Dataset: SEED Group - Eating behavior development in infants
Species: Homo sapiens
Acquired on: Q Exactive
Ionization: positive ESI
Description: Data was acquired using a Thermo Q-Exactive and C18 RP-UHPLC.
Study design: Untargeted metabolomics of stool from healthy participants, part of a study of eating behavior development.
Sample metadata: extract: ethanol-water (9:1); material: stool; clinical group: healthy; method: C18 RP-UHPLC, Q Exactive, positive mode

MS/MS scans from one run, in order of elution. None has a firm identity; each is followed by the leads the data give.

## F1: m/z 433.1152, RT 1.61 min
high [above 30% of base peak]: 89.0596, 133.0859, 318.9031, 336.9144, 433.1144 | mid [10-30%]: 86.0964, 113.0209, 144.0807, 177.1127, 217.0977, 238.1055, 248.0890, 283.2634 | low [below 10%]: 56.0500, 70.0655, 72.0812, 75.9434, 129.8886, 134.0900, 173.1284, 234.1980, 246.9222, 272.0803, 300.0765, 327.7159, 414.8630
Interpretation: C17H22N4NaO6S+; most likely C17H22N4O6S as [M+Na]+. No structure assigned. This ion alone may not settle the call. Confidence 0.73.
Peak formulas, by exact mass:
- m/z 56.0500 C3H6N+
- m/z 70.0655 C4H8N+
- m/z 72.0812 C4H10N+
- m/z 86.0964 C5H12N+
- m/z 89.0596 C4H9O2+
- m/z 113.0209 C3H6NaO3+
- m/z 144.0807 C10H10N+
- m/z 173.1284 C8H17N2O2+
- m/z 238.1055 C10H17NNaO4+ (loss of C7H5N3O2S)
- m/z 248.0890 C11H15NNaO4+ (loss of C6H7N3O2S)
- m/z 300.0765 C13H15N3NaO2S+ (loss of C4H7NO4)
- m/z 433.1144 C17H22N4NaO6S+ precursor

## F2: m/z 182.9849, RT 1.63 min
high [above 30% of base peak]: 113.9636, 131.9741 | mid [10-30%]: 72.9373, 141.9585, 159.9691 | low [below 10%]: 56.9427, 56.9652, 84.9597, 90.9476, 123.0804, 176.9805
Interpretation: Likely inorganic or metal-containing ion. Confidence 0.80.

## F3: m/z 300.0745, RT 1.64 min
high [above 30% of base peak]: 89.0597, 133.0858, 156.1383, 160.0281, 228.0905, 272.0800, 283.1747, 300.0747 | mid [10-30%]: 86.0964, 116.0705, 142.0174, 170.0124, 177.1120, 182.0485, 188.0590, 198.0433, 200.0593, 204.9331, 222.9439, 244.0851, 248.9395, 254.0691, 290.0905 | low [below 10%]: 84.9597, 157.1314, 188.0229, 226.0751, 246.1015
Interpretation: Mass differences fit CO to 272.0800, CH2O2 to 254.0691. Small ions: 116.0705 C5H10NO2+, 89.0597 C4H9O2+, 86.0964 C5H12N+. Commonly read as 89.0597 (polyethylene glycol unit), 86.0964 (leucine or isoleucine immonium), though other structures fit. Tentative formulas, best first: C12H15ClN3O4+ (72% of fragment height).

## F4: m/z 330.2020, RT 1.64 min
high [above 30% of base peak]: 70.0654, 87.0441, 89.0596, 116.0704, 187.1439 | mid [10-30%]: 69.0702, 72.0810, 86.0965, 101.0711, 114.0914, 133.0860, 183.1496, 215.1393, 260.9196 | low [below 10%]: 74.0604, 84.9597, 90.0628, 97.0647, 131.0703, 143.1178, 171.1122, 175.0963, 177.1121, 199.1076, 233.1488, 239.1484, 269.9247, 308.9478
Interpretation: [M+H]+ of C15H27N3O5; a weak lead is Thr-Ile-Pro, CCC(C)C(NC(=O)C(N)C(C)O)C(=O)N1CCCC1C(=O)O or something close to it. Likely class: Carboxylic acids and derivatives. Confidence 0.50.
Peak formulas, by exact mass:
- m/z 69.0702 C5H9+
- m/z 70.0654 C4H8N+
- m/z 72.0810 C4H10N+
- m/z 74.0604 C3H8NO+
- m/z 86.0965 C5H12N+
- m/z 87.0441 C4H7O2+
- m/z 89.0596 C4H9O2+
- m/z 101.0711 C4H9N2O+
- m/z 114.0914 C6H12NO+
- m/z 116.0704 C5H10NO2+
- m/z 131.0703 C6H11O3+ (loss of C9H17N3O2)
- m/z 143.1178 C7H15N2O+ (loss of C8H13NO4)
- m/z 171.1122 C8H15N2O2+ (loss of C7H13NO3)
- m/z 175.0963 C8H15O4+ (loss of C7H13N3O)
- m/z 183.1496 C10H19N2O+ (loss of C5H9NO4)
- m/z 187.1439 C9H19N2O2+ (loss of C6H9NO3)
- m/z 199.1076 C9H15N2O3+ (loss of C6H13NO2)
- m/z 215.1393 C10H19N2O3+ (loss of C5H9NO2)
- m/z 233.1488 C10H21N2O4+ (loss of C5H7NO)

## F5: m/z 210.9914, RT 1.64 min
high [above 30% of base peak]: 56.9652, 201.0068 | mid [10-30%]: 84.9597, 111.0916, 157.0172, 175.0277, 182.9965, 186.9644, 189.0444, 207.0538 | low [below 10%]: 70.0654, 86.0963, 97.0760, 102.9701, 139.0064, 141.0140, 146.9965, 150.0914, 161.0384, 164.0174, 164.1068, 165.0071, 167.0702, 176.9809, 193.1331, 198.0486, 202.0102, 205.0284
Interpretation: Likely calcium adduct ion: CaC7H7O5+. Confidence 0.61.

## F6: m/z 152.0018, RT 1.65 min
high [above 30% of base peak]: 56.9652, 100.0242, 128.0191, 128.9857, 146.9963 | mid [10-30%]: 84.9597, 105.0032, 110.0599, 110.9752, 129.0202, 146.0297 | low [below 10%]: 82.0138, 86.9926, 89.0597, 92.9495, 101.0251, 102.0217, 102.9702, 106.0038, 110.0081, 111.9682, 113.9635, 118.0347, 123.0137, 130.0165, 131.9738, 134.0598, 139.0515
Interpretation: Likely metal adduct ion. Confidence 0.70.

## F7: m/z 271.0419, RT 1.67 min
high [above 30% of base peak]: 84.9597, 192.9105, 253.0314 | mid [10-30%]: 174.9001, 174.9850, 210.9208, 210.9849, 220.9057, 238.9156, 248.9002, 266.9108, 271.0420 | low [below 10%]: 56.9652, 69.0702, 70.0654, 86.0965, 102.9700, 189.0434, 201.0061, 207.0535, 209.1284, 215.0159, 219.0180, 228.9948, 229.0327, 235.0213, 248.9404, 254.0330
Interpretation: C9H12NaO8+; most likely C9H12O8 as [M+Na]+. No structure assigned.

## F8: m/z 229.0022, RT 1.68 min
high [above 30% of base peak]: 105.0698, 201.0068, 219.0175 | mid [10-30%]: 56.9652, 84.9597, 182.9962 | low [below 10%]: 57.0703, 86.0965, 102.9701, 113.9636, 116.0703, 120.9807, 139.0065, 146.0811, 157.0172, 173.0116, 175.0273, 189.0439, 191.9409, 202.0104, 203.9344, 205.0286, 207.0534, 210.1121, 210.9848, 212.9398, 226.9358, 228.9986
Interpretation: Likely calcium adduct ion: CaC7H9O6+. Confidence 0.57.

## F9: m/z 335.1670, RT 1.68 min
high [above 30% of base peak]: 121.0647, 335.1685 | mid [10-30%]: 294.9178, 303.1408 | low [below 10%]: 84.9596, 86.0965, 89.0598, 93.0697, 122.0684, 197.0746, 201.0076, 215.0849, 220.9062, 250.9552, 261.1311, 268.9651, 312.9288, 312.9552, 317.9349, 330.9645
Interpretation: C13H28NaO8+; most likely C13H28O8 as [M+Na]+. No structure assigned. This ion alone may not settle the call. Confidence 0.70.
Peak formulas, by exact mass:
- m/z 93.0697 C7H9+
- m/z 121.0647 C8H9O+
- m/z 303.1408 C12H24NaO7+ (loss of CH4O)
- m/z 335.1685 C13H28NaO8+ precursor

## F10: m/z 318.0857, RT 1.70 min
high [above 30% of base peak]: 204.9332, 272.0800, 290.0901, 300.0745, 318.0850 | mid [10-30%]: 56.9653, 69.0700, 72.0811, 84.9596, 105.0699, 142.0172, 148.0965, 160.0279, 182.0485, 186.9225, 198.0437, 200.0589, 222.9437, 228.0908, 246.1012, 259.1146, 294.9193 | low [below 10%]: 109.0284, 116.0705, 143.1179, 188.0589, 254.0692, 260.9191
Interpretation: Mass differences fit H2O to 300.0745, CO to 290.0901, CH2O2 to 272.0800. Small ions: 148.0965 C6H14NO3+, 143.1179 C7H15N2O+, 116.0705 C5H10NO2+, 109.0284 C6H5O2+, 105.0699 C8H9+, 72.0811 C4H10N+, 69.0700 C5H9+.

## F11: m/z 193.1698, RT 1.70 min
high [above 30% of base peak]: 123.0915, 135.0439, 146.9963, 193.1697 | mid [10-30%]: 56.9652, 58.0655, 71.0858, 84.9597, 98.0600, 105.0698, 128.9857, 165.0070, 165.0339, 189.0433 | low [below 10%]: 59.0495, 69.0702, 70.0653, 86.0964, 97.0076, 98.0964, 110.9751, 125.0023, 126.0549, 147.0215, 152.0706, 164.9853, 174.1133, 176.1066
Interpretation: Ion formula probably C12H21N2+. A better scan would help confirm this.

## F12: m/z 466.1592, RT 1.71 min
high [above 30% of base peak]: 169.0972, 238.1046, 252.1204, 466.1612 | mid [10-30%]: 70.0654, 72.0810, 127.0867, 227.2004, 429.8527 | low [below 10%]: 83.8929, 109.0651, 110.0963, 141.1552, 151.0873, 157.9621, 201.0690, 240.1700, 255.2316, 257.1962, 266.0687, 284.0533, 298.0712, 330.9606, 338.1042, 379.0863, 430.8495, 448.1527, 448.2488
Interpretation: Small ions: 169.0972 C8H13N2O2+, 127.0867 C6H11N2O+, 109.0651 C7H9O+, 72.0810 C4H10N+, 70.0654 C4H8N+.

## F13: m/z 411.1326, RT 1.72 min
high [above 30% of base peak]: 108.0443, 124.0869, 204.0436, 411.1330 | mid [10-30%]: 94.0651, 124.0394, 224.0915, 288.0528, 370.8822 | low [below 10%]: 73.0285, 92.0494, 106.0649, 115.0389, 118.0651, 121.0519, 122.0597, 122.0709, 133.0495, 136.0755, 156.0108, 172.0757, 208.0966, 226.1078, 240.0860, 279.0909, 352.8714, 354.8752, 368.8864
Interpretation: C17H23N4O6S+; most likely C17H22N4O6S as [M+H]+. No structure assigned. Likely class: Benzene and substituted derivatives. Confidence 0.89.
Peak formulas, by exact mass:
- m/z 73.0285 C3H5O2+
- m/z 92.0494 C6H6N+
- m/z 94.0651 C6H8N+
- m/z 106.0649 C7H8N+
- m/z 108.0443 C6H6NO+
- m/z 115.0389 C5H7O3+
- m/z 118.0651 C8H8N+
- m/z 122.0597 C7H8NO+
- m/z 122.0709 C6H8N3+
- m/z 124.0394 C6H6NO2+
- m/z 124.0869 C6H10N3+
- m/z 133.0495 C5H9O4+
- m/z 136.0755 C8H10NO+
- m/z 156.0108 C6H6NO2S+
- m/z 172.0757 C11H10NO+
- m/z 208.0966 C11H14NO3+
- m/z 224.0915 C11H14NO4+ (loss of C6H9N3O2S)
- m/z 226.1078 C11H16NO4+ (loss of C6H7N3O2S)
- m/z 240.0860 C11H14NO5+ (loss of C6H9N3OS)
- m/z 279.0909 C12H15N4O2S+ (loss of C5H8O4)
- m/z 288.0528 C11H14NO6S+ (loss of C6H9N3)
- m/z 411.1330 C17H23N4O6S+ precursor
Candidates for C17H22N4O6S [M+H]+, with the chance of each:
- 0.20 Cc1cc(C)nc(NS(=O)(=O)c2ccc(NC3OCC(O)C(O)C3O)cc2)n1 (in silico)
- 0.80 other

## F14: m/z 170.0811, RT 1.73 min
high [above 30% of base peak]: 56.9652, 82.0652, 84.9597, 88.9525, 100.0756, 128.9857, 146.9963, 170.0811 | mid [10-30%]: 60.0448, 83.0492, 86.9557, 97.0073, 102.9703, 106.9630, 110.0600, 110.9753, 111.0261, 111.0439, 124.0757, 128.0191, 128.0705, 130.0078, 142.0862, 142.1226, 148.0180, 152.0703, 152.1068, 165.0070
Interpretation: Ion formula probably C8H12NO3+.

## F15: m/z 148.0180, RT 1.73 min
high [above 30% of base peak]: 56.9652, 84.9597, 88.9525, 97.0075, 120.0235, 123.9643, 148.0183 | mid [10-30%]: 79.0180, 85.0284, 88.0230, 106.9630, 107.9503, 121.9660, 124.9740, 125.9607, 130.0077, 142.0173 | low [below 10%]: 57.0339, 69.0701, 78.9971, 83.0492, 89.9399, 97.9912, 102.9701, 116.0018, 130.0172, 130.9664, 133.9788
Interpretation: Mass differences fit H2O to 130.0077, CO to 120.0235. Small ions: 85.0284 C4H5O2+, 83.0492 C5H7O+, 57.0339 C3H5O+.

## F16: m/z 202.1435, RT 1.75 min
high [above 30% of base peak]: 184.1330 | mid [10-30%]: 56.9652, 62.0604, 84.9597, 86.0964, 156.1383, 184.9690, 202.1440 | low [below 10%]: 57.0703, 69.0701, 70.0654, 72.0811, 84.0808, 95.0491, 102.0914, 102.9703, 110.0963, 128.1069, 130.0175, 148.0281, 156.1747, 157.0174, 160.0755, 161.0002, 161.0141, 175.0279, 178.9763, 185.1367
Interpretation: Ion formula probably C10H20NO3+. Confidence 0.88.
Peak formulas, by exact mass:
- m/z 62.0604 C2H8NO+ (loss of C8H12O2)
- m/z 70.0654 C4H8N+ (loss of C6H12O3)
- m/z 84.0808 C5H10N+ (loss of C5H10O3)
- m/z 86.0964 C5H12N+ (loss of C5H8O3)
- m/z 95.0491 C6H7O+ (loss of C4H13NO2)
- m/z 110.0963 C7H12N+ (loss of C3H8O3)
- m/z 156.1383 C9H18NO+ (loss of CH2O2)
- m/z 184.1330 C10H18NO2+ (loss of H2O)
- m/z 202.1440 C10H20NO3+ precursor

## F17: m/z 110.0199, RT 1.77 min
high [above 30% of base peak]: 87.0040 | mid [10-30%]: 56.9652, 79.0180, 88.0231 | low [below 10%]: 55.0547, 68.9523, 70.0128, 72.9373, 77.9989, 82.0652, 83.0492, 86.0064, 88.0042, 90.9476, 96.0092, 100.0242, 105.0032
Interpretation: Likely magnesium adduct ion: MgC2H4N3O+. A better scan would help confirm this. Confidence 0.89.

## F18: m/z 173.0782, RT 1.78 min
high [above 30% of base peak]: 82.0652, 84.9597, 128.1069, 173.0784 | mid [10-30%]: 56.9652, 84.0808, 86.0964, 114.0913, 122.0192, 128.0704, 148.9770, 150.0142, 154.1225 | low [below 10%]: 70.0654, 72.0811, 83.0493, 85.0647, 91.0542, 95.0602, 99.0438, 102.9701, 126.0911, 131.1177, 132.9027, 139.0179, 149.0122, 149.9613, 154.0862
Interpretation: Small ions: 128.0704 C6H10NO2+, 99.0438 C5H7O2+, 95.0602 C5H7N2+, 82.0652 C5H8N+, 70.0654 C4H8N+.

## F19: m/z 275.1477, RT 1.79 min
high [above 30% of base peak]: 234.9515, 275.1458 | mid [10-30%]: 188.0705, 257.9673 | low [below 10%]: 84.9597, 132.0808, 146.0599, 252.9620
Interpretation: Likely inorganic or metal-containing ion. Confidence 0.80.
